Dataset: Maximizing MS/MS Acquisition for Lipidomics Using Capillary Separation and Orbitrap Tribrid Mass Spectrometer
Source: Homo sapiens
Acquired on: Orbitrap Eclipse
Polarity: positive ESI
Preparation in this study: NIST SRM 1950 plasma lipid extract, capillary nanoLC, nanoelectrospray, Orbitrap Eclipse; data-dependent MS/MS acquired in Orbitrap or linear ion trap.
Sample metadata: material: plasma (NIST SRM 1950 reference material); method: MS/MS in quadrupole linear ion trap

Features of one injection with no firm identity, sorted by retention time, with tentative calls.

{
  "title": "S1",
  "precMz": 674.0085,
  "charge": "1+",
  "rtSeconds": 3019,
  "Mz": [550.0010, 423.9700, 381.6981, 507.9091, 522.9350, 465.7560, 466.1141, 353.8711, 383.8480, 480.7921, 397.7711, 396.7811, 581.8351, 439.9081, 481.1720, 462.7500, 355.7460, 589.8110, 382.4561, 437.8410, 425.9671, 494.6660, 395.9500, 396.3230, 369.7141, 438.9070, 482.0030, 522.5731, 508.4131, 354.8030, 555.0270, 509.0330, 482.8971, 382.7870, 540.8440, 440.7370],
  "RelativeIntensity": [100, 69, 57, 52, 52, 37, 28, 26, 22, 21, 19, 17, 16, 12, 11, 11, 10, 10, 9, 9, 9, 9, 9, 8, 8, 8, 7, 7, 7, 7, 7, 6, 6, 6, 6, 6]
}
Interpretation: Reads as inorganic or metal-containing ion. Confidence 0.65.

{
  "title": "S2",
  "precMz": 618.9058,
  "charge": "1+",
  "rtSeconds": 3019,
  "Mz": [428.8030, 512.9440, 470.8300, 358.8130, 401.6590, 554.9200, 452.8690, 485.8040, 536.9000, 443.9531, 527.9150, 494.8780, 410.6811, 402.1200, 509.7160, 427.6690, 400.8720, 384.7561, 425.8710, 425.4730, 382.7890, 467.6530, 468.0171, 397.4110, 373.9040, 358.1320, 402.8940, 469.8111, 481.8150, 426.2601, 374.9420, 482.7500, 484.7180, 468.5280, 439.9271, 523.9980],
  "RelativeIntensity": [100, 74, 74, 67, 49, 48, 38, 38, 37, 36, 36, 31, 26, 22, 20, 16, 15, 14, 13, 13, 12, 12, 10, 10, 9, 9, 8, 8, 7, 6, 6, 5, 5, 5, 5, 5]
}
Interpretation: Reads as inorganic or metal-containing ion. Confidence 0.65.

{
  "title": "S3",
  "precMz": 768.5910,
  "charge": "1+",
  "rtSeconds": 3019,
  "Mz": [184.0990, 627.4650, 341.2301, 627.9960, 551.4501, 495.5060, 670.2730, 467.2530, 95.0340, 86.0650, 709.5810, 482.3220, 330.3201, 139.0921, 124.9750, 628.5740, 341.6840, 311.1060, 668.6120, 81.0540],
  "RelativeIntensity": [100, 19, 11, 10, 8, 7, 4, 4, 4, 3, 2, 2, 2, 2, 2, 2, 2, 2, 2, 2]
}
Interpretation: Best ion formula, uncertain: C44H83NO7P+. Some main peaks are unassigned, so the spectrum may be mixed.

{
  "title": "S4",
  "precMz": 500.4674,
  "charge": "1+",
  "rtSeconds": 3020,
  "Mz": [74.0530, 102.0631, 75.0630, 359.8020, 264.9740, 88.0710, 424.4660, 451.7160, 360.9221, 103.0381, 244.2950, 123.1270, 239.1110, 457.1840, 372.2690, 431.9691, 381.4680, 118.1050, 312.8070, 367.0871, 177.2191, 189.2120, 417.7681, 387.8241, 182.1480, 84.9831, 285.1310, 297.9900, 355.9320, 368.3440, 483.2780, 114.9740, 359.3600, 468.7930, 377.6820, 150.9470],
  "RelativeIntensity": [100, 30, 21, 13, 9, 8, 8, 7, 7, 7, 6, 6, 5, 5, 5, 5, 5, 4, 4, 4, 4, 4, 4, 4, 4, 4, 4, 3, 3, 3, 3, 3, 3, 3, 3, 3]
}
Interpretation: Best ion formula, uncertain: C30H62NO4+. Some main peaks are unassigned, so the spectrum may be mixed.

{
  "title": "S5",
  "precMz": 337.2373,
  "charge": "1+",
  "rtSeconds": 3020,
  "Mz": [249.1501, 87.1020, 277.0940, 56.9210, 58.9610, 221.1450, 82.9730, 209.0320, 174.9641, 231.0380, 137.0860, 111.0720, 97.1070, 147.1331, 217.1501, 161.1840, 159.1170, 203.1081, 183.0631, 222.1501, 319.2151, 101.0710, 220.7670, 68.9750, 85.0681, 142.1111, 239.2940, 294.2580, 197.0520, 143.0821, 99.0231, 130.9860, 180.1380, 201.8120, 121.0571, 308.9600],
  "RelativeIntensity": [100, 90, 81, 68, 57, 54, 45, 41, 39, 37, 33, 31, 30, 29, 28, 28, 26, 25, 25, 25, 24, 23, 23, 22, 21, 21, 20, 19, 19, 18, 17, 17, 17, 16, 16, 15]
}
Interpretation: Best ion formula, uncertain: C20H33O4+. Some main peaks are unassigned, so the spectrum may be mixed.

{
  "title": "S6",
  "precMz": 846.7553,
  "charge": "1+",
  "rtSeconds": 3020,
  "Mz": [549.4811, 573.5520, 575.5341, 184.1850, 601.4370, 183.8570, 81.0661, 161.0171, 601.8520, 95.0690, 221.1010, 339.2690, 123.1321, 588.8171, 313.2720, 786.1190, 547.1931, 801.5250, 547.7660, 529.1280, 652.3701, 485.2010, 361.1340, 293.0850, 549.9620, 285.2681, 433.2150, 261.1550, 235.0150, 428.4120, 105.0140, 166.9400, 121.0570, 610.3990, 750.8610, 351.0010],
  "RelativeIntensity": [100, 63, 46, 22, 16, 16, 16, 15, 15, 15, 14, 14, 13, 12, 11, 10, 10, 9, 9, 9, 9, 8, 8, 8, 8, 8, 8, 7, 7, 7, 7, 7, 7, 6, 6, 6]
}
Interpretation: Best ion formula, uncertain: C53H100NO6+. Some main peaks are unassigned, so the spectrum may be mixed.

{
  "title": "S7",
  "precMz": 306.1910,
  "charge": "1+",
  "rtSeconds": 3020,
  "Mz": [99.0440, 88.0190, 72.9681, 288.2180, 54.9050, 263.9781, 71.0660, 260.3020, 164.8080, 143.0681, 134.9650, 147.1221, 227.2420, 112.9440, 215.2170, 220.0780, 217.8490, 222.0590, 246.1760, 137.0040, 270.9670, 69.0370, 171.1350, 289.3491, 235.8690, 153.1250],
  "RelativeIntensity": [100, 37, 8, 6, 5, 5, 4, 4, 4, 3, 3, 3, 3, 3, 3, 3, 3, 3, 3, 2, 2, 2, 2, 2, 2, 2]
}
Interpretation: Best ion formula, uncertain: C14H28NO6+. Confidence 0.66.
Peak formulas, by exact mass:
99.0440: C5H7O2+

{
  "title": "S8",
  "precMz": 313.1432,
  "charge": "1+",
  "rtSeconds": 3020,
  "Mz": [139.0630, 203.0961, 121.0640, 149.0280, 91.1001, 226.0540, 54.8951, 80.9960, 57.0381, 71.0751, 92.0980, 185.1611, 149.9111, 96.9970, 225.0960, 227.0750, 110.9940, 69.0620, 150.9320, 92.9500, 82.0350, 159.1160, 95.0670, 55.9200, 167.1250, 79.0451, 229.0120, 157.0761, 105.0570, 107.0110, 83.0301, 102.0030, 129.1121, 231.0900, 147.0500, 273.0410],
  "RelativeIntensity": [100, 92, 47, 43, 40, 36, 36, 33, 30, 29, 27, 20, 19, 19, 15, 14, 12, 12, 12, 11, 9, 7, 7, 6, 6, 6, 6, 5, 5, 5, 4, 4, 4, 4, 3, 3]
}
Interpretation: Not annotated.
